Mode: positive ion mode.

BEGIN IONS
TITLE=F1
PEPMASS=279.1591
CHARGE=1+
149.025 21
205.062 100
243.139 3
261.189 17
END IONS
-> Best ion formula, uncertain: C16H23O4+. Some main peaks are unassigned, so the spectrum may be mixed. tR 4.2 min.

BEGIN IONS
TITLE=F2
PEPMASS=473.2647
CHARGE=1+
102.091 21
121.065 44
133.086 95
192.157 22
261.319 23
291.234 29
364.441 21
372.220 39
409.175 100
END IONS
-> Small ions: 133.086 C6H13O3+, 121.065 C8H9O+. No formula scored well. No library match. tR 4.2 min.

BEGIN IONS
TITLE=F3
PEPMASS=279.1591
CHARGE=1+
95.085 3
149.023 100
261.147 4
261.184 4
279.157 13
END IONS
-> Ion C16H23O4+, likely [M+H]+ of C16H22O4; structure open. This scan alone may not settle the call. tR 4.2 min.
Peak formulas, by exact mass: 149.023 = C8H5O3+; 279.157 = precursor
Structure candidates for C16H22O4 [M+H]+, most likely first: Dibutyl phthalate, CCCCOC(=O)c1ccccc1C(=O)OCCCC: 18%; Diisobutyl phthalate, CC(C)COC(=O)c1ccccc1C(=O)OCC(C)C: 5%; bis(prop-1-ynyl) decanedioate, CC#COC(=O)CCCCCCCCC(=O)OC#CC: 3%; none of these: 74%

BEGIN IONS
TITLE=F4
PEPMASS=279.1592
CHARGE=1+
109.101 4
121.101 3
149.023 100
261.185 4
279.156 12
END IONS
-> Tentatively Dibutyl phthalate, CCCCOC(=O)c1ccccc1C(=O)OCCCC or a related isomer (C16H22O4, [M+H]+). Likely class: Benzene and substituted derivatives. tR 4.1 min.
Peak formulas, by exact mass: 149.023 = C8H5O3+
Structure candidates for C16H22O4 [M+H]+, most likely first: Dibutyl phthalate, CCCCOC(=O)c1ccccc1C(=O)OCCCC: 50%; Diisobutyl phthalate, CC(C)COC(=O)c1ccccc1C(=O)OCC(C)C: 7%; MEHP, CCCCC(CC)COC(=O)c1ccccc1C(=O)O: 5%; none of these: 38%

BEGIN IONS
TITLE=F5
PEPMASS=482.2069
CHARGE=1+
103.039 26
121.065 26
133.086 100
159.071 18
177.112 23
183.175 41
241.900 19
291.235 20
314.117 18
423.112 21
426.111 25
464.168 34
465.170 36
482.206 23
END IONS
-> Small ions: 121.065 C8H9O+, 103.039 C4H7O3+. No formula scored well. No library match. tR 4.2 min.

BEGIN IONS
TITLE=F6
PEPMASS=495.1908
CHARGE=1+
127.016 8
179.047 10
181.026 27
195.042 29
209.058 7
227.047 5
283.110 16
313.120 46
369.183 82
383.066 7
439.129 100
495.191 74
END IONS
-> Losses from the precursor: C4H8 to 439.129. Tentative formulas, best first: C21H37O9P2+ 0.82. Top candidate: [M+H]+ of C21H36O9P2. Under C21H37O9P2+: assigned ions: 439.129 C17H29O9P2+, 383.066 C13H21O9P2+, 369.183 C19H30O5P+, 313.120 C15H22O5P+, 283.110 C14H20O4P+, 227.047 C10H12O4P+, 209.058 C7H14O5P+, 195.042 C6H12O5P+, 181.026 C5H10O5P+, 179.047 C6H12O4P+, 127.016 C2H8O4P+. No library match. tR 4.1 min.

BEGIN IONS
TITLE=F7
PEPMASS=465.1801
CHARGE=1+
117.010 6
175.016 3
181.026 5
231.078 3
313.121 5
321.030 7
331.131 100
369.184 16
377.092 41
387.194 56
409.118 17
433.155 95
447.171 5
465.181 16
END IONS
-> Losses from the precursor: CH4O to 433.155, C4H8 to 409.118. Tentative formulas, best first: C20H35O8P2+ 0.63. Top candidate: [M+H]+ of C20H34O8P2. Under C20H35O8P2+: peaks explained: 447.171 C20H33O7P2+, 433.155 C19H31O7P2+, 409.118 C16H27O8P2+, 377.092 C15H23O7P2+, 369.184 C19H30O5P+, 321.030 C11H15O7P2+, 313.121 C15H22O5P+, 181.026 C5H10O5P+. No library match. tR 4.2 min.

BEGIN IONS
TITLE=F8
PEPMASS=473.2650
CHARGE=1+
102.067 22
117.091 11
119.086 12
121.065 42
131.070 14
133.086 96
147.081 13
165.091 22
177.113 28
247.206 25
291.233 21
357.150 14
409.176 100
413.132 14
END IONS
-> Small ions: 133.086 C6H13O3+, 131.070 C6H11O3+, 121.065 C8H9O+, 119.086 C9H11+, 117.091 C6H13O2+. No formula scored well. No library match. tR 4.0 min.

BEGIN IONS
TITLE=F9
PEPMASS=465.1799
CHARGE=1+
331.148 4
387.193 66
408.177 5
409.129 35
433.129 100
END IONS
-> Tentative formulas, best first: C21H29N4O6S+ 0.33. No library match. tR 4.4 min.

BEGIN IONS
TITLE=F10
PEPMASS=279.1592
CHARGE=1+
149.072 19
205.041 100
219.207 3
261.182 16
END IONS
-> Ion formula C16H23O4+; adduct and structure open. This scan alone may not settle the call. Some main peaks are unassigned, so the spectrum may be mixed. tR 4.1 min.

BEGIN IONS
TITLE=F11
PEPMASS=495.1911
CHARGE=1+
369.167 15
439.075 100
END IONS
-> Best ion formula, uncertain: C25H28ClN6O3+. Some main peaks are unassigned, so the spectrum may be mixed. tR 4.3 min.

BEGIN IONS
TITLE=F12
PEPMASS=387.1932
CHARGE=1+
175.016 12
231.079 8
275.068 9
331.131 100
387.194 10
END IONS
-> Losses from the precursor: C4H8 to 331.131. Tentative formulas, best first: C19H32O6P+ 0.55; C24H28NaO3+ 0.08. Under C19H32O6P+: fragments: 331.131 C15H24O6P+, 275.068 C11H16O6P+, 231.079 C10H16O4P+, 175.016 C6H8O4P+. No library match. tR 4.1 min.

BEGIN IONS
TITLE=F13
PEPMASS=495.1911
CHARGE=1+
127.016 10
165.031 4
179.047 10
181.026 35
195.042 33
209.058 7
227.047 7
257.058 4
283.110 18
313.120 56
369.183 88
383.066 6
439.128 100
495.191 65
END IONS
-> Losses from the precursor: C4H8 to 439.128. Tentative formulas, best first: C21H37O9P2+ 0.82. Top candidate: [M+H]+ of C21H36O9P2. Under C21H37O9P2+: main product ions: 439.128 C17H29O9P2+, 383.066 C13H21O9P2+, 369.183 C19H30O5P+, 313.120 C15H22O5P+, 283.110 C14H20O4P+, 227.047 C10H12O4P+, 209.058 C7H14O5P+, 195.042 C6H12O5P+, 181.026 C5H10O5P+, 179.047 C6H12O4P+, 127.016 C2H8O4P+. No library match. tR 4.3 min.

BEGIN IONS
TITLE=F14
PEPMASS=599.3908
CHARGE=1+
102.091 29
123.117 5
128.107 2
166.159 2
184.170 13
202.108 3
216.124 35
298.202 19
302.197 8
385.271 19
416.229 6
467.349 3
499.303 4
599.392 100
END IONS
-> Small ions: 166.159 C11H20N+, 123.117 C9H15+, 102.091 C5H12NO+. Tentative formulas, best first: C31H55N2O9+ 0.24. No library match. tR 4.3 min.

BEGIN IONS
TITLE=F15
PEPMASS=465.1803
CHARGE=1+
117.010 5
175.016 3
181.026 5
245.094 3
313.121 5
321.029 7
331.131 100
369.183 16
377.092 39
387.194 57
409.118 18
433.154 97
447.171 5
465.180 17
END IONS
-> Losses from the precursor: CH4O to 433.154, C4H8 to 409.118. Tentative formulas, best first: C20H35O8P2+ 0.62. Top candidate: [M+H]+ of C20H34O8P2. Under C20H35O8P2+: assigned ions: 447.171 C20H33O7P2+, 433.154 C19H31O7P2+, 409.118 C16H27O8P2+, 377.092 C15H23O7P2+, 369.183 C19H30O5P+, 321.029 C11H15O7P2+, 313.121 C15H22O5P+, 181.026 C5H10O5P+. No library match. tR 4.0 min.

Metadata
Organism or sample type: Homo sapiens
MS platform: LTQ Velos ETD
Study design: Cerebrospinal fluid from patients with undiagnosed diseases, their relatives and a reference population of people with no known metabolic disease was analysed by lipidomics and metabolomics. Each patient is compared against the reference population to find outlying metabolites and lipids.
Material: cerebrospinal fluid
Method: LC-MS/MS lipidomics, positive mode
Clinical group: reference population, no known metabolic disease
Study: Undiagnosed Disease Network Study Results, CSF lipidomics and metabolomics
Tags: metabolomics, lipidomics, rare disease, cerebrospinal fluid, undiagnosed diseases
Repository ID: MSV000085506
